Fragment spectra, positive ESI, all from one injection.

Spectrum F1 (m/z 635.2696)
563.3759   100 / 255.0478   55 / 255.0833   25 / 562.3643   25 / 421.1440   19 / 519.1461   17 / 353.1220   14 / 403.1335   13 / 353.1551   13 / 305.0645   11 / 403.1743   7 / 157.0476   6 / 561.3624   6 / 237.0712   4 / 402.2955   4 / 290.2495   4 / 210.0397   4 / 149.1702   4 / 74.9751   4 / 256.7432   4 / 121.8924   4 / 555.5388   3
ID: The ion is C32H43O13+. This ion alone may not settle the call. Some main peaks are unassigned, so the spectrum may be mixed. RT = 16.1 min

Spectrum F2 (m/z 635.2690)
255.0838   100 [C10H16NaO6+] / 403.1733   50 [C20H28NaO7+] / 563.3754   48 / 519.1844   38 [C24H32NaO11+] / 353.1570   28 [C16H26NaO7+] / 421.1842   28 [C20H30NaO8+] / 305.0993   20 [C14H18NaO6+] / 157.0837   16 [C6H14NaO3+] / 635.2742   13 [C30H44NaO13+ precursor] / 564.3771   12 / 403.0999   11 [C18H20NaO9+] / 139.0002   11 [C4H4NaO4+] / 255.0490   7 [C11H11O7+] / 553.2606   5 [C26H42NaO11+ loss of C4H2O2] / 237.0734   5 [C10H14NaO5+] / 139.0726   4 / 422.1830   3 / 562.3578   3 / 404.1748   3 / 256.0875   2 / 438.5092   2 / 144.0652   2
ID: Ion formula probably C30H44NaO13+. Estimated probability 0.59. RT = 16.0 min

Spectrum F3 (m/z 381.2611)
381.2614   100 [C20H38NaO5+ precursor] / 171.0629   61 [C6H12NaO4+] / 173.0784   11 [C6H14NaO4+] / 172.0663   4 / 174.0818   1
ID: Ion formula probably C20H38NaO5+. Estimated probability 0.67. RT = 16.3 min

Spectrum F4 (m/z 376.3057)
135.1168   100 [C10H15+] / 95.0853   30 [C7H11+] / 151.0965   30 [C6H15O4+] / 107.0853   27 [C8H11+] / 121.1010   24 [C9H13+] / 153.1272   23 [C10H17O+] / 109.1011   22 [C8H13+] / 89.0594   19 / 149.1324   13 [C11H17+] / 93.0694   12 [C7H9+] / 83.0853   9 [C6H11+] / 97.0645   9 [C6H9O+] / 191.1799   7 [C14H23+] / 209.1896   6 / 133.0857   6 / 125.0958   6 [C8H13O+] / 81.0696   4 [C6H9+] / 69.0697   4 [C5H9+] / 274.2161   4 [C18H28NO+] / 167.1414   4 / 123.1166   4
ID: Likely formula C20H38O5 ([M+NH4]+, ion C20H42NO5+). Estimated probability 0.89. RT = 16.3 min

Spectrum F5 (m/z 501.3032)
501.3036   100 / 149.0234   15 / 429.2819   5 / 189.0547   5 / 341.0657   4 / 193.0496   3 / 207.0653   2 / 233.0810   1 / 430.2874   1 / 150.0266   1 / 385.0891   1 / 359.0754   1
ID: Tentative formulas, best first: C24H46NaO9+ (69% of fragment height); C30H45O4S+ (75% of fragment height). If right, neutral C24H46O9, [M+Na]+. If C24H46NaO9+: assigned ions: 429.2819 C21H42NaO7+, 233.0810 C13H13O4+, 207.0653 C11H11O4+, 193.0496 C10H9O4+, 189.0547 C11H9O3+, 149.0234 C8H5O3+. RT = 16.1 min

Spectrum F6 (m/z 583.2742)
149.0233   100 [C8H5O3+] / 207.0651   49 [C11H11O4+] / 351.1802   42 [C19H27O6+] / 217.0857   25 [C13H13O3+] / 235.0964   24 [C13H15O4+] / 293.1385   23 [C16H21O5+] / 275.1276   20 [C16H19O4+] / 189.0547   18 [C11H9O3+] / 69.0697   12 [C5H9+] / 391.1385   11 [C20H23O8+] / 253.1072   9 [C13H17O5+] / 59.0489   8 [C3H7O+] / 157.0495   8 [C7H9O4+] / 167.0341   6 [C8H7O4+] / 99.0074   4 / 185.0803   2 / 193.0493   2
ID: Likely formula C29H42O12 ([M+H]+, ion C29H43O12+). This ion alone may not settle the call. Estimated probability 0.88. RT = 16.2 min

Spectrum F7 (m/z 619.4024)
619.4023   100 [C30H60NaO11+ precursor] / 255.0846   2 / 232.1333   1 / 547.2181   1 / 504.2000   1 / 157.0837   1 [C6H14NaO3+]
ID: Likely formula C30H60O11 ([M+Na]+, ion C30H60NaO11+). This ion alone may not settle the call. Estimated probability 0.89. RT = 16.0 min

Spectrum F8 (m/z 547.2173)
149.0234   100 [C8H5O3+] / 207.0652   46 [C11H11O4+] / 487.3241   37 / 150.0266   17 / 189.0546   13 [C11H9O3+] / 323.1485   11 [C17H23O6+] / 355.0811   10 [C19H15O7+] / 488.3278   10 / 208.0691   9 / 324.1524   5 / 489.1750   4 [C25H29O10+ loss of C3H6O] / 193.0490   4 / 59.0491   3
ID: Likely formula C28H34O11 ([M+H]+, ion C28H35O11+). This ion alone may not settle the call. Estimated probability 0.87. RT = 16.1 min

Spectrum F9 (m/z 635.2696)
255.0842   100 [C10H16NaO6+] / 403.1733   45 [C20H28NaO7+] / 519.1853   31 / 353.1575   29 [C16H26NaO7+] / 421.1848   24 [C22H29O8+] / 563.3768   22 / 305.0997   19 [C14H18NaO6+] / 157.0837   15 [C6H14NaO3+] / 403.1011   14 / 404.1767   14 / 256.0876   13 / 520.1879   12 / 139.0001   11 [C4H4NaO4+] / 635.2732   9 [C30H44NaO13+ precursor] / 422.1896   7 / 354.1612   7 / 237.0732   6 [C10H14NaO5+] / 564.3788   6 / 255.0500   6 [C11H11O7+] / 149.0235   5 [C8H5O3+] / 306.1041   5 / 139.0729   4 [C6H12NaO2+]
ID: Ion formula probably C30H44NaO13+. Estimated probability 0.59. RT = 15.9 min

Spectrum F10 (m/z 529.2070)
149.0233   100 [C8H5O3+] / 193.0495   28 [C10H9O4+] / 217.0858   25 [C13H13O3+] / 189.0546   24 [C11H9O3+] / 341.0655   22 [C18H13O7+] / 255.0862   7 [C12H15O6+] / 150.0265   7 / 261.1121   5 [C15H17O4+] / 69.0697   5 [C5H9+] / 385.0911   4 [C20H17O8+] / 427.1386   4 [C23H23O8+] / 342.0687   4 / 207.0652   4 / 199.0753   3 / 359.0761   3 / 218.0892   3 / 133.0284   3 / 190.0579   2 / 171.0440   2 / 194.0529   2 / 385.1292   2 / 143.0492   2
ID: Ion formula probably C28H33O10+. Estimated probability 0.75. RT = 16.0 min

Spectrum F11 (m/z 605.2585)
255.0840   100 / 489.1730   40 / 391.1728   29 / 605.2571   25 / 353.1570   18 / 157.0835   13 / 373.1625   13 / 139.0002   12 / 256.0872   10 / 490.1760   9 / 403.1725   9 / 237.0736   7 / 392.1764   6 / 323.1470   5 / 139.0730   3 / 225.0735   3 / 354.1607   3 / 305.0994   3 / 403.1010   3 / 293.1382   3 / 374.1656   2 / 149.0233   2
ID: Ion formula probably C31H41O12+. A better scan would help confirm this. RT = 16.5 min

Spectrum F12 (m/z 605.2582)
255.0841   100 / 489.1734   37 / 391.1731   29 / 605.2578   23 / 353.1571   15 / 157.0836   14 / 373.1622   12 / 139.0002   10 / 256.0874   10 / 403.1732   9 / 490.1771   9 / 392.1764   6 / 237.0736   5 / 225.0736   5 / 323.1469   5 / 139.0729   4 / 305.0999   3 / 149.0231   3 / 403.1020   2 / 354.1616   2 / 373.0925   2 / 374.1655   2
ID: Ion formula probably C31H41O12+. A better scan would help confirm this. RT = 16.4 min

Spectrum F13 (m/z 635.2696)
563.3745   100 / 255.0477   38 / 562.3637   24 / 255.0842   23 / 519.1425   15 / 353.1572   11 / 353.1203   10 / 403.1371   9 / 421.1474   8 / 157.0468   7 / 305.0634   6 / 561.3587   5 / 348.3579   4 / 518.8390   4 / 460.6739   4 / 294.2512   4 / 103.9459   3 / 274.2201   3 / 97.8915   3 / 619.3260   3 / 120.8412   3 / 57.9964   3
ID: The ion is C32H43O13+. This ion alone may not settle the call. RT = 16.1 min

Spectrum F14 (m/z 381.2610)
381.2612   100 [C20H38NaO5+ precursor] / 171.0628   56 [C6H12NaO4+] / 173.0784   10 [C6H14NaO4+] / 172.0661   3 / 127.0366   1
ID: Ion formula probably C20H38NaO5+. Estimated probability 0.67. RT = 16.5 min

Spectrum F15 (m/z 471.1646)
149.0234   100 [C8H5O3+] / 189.0547   25 [C11H9O3+] / 207.0653   10 [C11H11O4+] / 355.0815   10 [C19H15O7+] / 193.0495   5 [C10H9O4+] / 247.0966   4 / 217.0858   4 / 341.0657   2 / 133.0284   1 / 373.0920   1 / 191.0712   1 / 135.1171   1
ID: Ion formula probably C25H27O9+. Estimated probability 0.67. RT = 16.2 min

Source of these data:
Source given for the study: environmental samples
Mass spectrometer: Q Exactive
Study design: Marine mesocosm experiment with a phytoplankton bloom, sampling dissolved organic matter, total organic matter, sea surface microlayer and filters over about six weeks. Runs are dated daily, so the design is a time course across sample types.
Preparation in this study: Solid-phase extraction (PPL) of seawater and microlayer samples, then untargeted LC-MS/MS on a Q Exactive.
This injection: material: filter; extract: solid-phase extraction (PPL); setting: seaspray mesocosm
Project: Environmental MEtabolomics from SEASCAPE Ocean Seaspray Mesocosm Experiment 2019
